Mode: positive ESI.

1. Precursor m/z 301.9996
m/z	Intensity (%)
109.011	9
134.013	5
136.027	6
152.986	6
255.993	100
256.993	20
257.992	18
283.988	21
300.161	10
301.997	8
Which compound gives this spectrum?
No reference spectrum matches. Formula: undetermined. Mass differences fit H2O to 283.988, CH2O2 to 255.993. Elutes at 827 s.

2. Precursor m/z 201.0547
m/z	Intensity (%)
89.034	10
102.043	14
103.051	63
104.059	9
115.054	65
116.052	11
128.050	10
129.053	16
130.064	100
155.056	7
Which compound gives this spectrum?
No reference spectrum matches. Formula: undetermined. Mass differences fit C3H2O3 to 115.054. By mass alone: 128.050 C9H6N+. Elutes at 852 s.

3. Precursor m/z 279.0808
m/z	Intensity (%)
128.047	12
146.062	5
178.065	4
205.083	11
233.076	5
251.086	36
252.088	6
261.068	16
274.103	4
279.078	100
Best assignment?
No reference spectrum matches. Ranked ion formulas (unconfirmed): C13H15N2O3S+, score 0.82. The first would be C13H14N2O3S as [M+H]+. If C13H15N2O3S+: fragments: 261.068 C13H13N2O2S+, 251.086 C12H15N2O2S+, 233.076 C12H13N2OS+, 178.065 C13H8N+. Mass differences fit H2O to 261.068, CO to 251.086, CH2O2 to 233.076. Elutes at 895 s.

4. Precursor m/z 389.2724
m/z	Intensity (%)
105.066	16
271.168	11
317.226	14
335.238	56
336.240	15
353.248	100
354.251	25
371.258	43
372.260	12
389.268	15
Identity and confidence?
Tentative composition C24H37O4+. Another ion of the same compound would help confirm this. Elutes at 902 s.
Fragment ions: m/z 271.168 C18H23O2+; m/z 317.226 C24H29+; m/z 335.238 C24H31O+; m/z 353.248 C24H33O2+; m/z 371.258 C24H35O3+; m/z 389.268 precursor

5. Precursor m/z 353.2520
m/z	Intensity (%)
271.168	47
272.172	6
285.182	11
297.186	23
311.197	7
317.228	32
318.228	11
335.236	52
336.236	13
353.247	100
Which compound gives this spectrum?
Tentative composition C24H33O2+. This scan alone may not settle the call. Elutes at 902 s.
Fragment ions: m/z 271.168 C18H23O2+; m/z 297.186 C20H25O2+; m/z 317.228 C24H29+; m/z 335.236 C24H31O+; m/z 353.247 precursor

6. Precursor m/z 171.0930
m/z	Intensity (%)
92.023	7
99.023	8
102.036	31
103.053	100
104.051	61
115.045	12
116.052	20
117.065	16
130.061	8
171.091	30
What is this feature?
Tentative composition C11H11N2+. Elutes at 917 s.

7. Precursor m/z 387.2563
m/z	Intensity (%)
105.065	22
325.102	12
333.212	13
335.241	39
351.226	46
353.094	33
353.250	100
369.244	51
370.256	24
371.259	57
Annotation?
Tentative composition C24H35O4+. Elutes at 920 s.

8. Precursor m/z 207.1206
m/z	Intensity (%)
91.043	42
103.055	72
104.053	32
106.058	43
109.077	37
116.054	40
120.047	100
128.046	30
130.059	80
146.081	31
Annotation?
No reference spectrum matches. Formula: undetermined. By mass alone: 146.081 C6H12NO3+, 103.055 C8H7+. Elutes at 947 s.

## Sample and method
Source: Bacillus velezensis
Instrument: micrOTOF-Q II
Preparation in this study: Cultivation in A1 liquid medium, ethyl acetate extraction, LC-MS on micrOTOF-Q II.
This injection: medium: A1 liquid medium; material: culture extract; extract: ethyl acetate
Data set: Dataset Creation from GNPS Molcular Networking - LOTE03
Tags: Marine, Bacteria
Repository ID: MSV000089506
